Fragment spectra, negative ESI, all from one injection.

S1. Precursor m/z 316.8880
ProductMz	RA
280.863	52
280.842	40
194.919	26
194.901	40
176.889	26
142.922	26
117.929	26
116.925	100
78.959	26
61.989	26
Likely inorganic or metal-containing ion. Estimated probability 0.65. Observed at 581 s.

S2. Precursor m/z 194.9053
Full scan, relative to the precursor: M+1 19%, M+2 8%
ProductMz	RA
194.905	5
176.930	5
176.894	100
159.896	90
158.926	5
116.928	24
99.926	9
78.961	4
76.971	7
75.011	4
Likely inorganic or metal-containing ion. Estimated probability 0.80. Observed at 584 s.

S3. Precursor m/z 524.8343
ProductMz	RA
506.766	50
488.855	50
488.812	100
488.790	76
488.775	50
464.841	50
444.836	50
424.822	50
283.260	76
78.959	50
Likely inorganic or metal-containing ion. Estimated probability 0.65. The spectrum may be mixed. Observed at 588 s.

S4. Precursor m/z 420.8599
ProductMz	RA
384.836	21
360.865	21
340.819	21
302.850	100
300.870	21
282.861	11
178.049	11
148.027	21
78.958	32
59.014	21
Likely inorganic or metal-containing ion. Estimated probability 0.65. The spectrum may be mixed. Observed at 579 s.

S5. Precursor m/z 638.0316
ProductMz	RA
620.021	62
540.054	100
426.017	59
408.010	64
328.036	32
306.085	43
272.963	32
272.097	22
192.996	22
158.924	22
Likely formula C15H24N5O17P3 ([M-H]-, ion C15H23N5O17P3-). Estimated probability 0.82. Observed at 488 s.
Peak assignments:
  540.054 C15H20N5O13P2-
  620.021 C15H21N5O16P3-
Possible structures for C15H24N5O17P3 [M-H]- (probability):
  Nc1ncnc2c1ncn2C1OC(COP(=O)(O)OP(=O)(O)OCC2OC(O)C(O)C2O)C(O)C1OP(=O)(O)O (0.08)
  ADP-ribose 1''-phosphate, Nc1ncnc2c1ncn2C1OC(COP(=O)(O)OP(=O)(O)OCC2OC(OP(=O)(O)O)C(O)C2O)C(O)C1O (0.07)
  other (0.85)

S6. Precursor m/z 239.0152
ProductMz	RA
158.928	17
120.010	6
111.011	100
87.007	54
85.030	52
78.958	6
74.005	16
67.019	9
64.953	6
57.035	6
Tentatively Cystine, NC(CSSCC(N)C(=O)O)C(=O)O (C6H12N2O4S2, [M-H]-). Estimated probability 0.51. Observed at 495 s.
Peak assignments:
  57.035 C3H5O-
  64.953 HS2-
  67.019 C4H3O-
  74.005 C2H4NS-
  85.030 C4H5O2-
  87.007 C3H3O3-
  111.011 C2H7O3S-
Possible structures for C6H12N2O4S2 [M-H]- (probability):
  Cystine, NC(CSSCC(N)C(=O)O)C(=O)O (0.51)
  other (0.49)

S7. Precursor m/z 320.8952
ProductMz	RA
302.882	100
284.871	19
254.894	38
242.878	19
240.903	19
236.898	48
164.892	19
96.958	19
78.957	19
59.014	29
Likely inorganic or metal-containing ion. Estimated probability 0.65. The spectrum may be mixed. Observed at 588 s.

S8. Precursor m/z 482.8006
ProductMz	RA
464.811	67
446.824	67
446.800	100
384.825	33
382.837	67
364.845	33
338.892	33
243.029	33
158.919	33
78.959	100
Likely inorganic or metal-containing ion. Estimated probability 0.65. The spectrum may be mixed. Observed at 585 s.

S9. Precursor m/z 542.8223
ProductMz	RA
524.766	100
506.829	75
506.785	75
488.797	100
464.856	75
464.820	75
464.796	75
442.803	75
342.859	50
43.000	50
Likely inorganic or metal-containing ion. Estimated probability 0.65. The spectrum may be mixed. Observed at 586 s.

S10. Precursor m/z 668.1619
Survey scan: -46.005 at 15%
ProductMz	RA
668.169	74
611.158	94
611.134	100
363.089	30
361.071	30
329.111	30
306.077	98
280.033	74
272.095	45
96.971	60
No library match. Formula candidates: C25H35NO18P- 0.11. Observed at 492 s.

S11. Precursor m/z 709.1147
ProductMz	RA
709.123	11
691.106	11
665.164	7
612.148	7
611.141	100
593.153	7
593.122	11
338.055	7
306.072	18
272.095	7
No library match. No formula scored well. Precursor loses H2O to 691.106, H3PO4 to 611.141. Observed at 490 s.

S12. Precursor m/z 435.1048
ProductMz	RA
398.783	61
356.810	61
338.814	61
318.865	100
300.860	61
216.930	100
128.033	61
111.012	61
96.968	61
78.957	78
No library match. No formula scored well. The spectrum may be mixed. Observed at 541 s.

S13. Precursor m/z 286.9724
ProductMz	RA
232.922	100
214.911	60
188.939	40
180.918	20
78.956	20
Likely inorganic or metal-containing ion. Estimated probability 0.65. The spectrum may be mixed. Observed at 578 s.

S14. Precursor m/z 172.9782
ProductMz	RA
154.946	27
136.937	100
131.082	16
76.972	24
Likely inorganic or metal-containing ion. Estimated probability 0.65. Observed at 572 s.

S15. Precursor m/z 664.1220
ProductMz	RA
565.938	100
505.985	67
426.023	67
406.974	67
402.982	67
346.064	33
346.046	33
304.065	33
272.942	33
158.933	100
Likely inorganic or metal-containing ion. Estimated probability 0.65. Observed at 485 s.

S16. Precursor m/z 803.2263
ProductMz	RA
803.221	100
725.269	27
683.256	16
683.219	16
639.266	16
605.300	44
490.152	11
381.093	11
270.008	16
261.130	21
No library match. No formula scored well. Observed at 533 s.

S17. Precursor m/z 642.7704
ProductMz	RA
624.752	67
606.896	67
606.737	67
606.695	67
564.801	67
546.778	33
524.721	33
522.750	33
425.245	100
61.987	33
Likely inorganic or metal-containing ion. Estimated probability 0.65. The spectrum may be mixed. Observed at 584 s.

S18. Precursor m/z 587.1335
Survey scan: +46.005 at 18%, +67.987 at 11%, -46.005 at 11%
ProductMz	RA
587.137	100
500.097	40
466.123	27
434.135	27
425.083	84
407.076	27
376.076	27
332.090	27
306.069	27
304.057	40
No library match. No formula scored well. Precursor loses C6H10O5 to 425.083. Observed at 515 s.

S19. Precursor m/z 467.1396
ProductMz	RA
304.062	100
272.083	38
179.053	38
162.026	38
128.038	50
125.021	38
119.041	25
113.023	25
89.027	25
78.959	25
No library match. Formula candidates: C23H23N4O5S- 0.17. The spectrum may be mixed. Observed at 515 s.

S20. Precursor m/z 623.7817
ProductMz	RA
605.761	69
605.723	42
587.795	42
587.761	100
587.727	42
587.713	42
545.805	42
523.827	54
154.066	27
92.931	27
Likely inorganic or metal-containing ion. Estimated probability 0.65. The spectrum may be mixed. Observed at 593 s.

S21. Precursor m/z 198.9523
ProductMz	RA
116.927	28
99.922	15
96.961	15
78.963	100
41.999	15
Likely inorganic or metal-containing ion. Estimated probability 0.65. The spectrum may be mixed. Observed at 525 s.

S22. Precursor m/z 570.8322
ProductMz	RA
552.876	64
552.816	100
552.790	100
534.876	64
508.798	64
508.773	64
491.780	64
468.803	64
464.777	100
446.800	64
Likely inorganic or metal-containing ion. Estimated probability 0.65. The spectrum may be mixed. Observed at 597 s.

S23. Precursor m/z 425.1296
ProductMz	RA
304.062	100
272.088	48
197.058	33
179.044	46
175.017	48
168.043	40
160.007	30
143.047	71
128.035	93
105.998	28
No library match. Formula candidates: C21H21N4O4S- 0.08. Observed at 495 s.

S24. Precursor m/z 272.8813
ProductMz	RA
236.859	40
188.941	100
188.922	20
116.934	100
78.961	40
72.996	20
Likely inorganic or metal-containing ion. Estimated probability 0.65. Observed at 583 s.

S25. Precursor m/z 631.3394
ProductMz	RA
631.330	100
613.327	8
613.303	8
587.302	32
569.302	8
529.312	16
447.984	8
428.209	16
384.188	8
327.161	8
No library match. Formula candidates: C37H47N2O7- 0.21; C30H52N2O10P- 0.09. The spectrum may be mixed. Observed at 504 s.

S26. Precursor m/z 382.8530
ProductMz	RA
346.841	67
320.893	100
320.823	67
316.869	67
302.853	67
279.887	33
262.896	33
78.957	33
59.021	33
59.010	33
Likely inorganic or metal-containing ion. Estimated probability 0.65. Observed at 583 s.

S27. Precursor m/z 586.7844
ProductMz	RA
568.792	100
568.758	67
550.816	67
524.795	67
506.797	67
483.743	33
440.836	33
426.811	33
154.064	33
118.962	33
Likely inorganic or metal-containing ion. Estimated probability 0.65. The spectrum may be mixed. Observed at 587 s.

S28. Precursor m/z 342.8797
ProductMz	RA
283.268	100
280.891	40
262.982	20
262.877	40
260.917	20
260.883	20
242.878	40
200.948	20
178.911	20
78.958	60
Likely inorganic or metal-containing ion. Estimated probability 0.65. The spectrum may be mixed. Observed at 584 s.

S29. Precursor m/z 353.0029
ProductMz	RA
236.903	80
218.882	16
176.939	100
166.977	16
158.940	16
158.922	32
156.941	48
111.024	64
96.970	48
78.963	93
Likely inorganic or metal-containing ion. Estimated probability 0.65. The spectrum may be mixed. Observed at 487 s.

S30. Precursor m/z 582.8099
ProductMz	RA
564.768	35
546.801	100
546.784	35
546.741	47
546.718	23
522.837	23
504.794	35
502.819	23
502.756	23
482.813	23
Likely inorganic or metal-containing ion. Estimated probability 0.65. The spectrum may be mixed. Observed at 586 s.

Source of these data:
Organism or sample type: Homo sapiens
Acquired on: ABI Sciex 6600 TripleTOF
Material: Cultured cells
Genotype: circLARP2 knockout
Strain: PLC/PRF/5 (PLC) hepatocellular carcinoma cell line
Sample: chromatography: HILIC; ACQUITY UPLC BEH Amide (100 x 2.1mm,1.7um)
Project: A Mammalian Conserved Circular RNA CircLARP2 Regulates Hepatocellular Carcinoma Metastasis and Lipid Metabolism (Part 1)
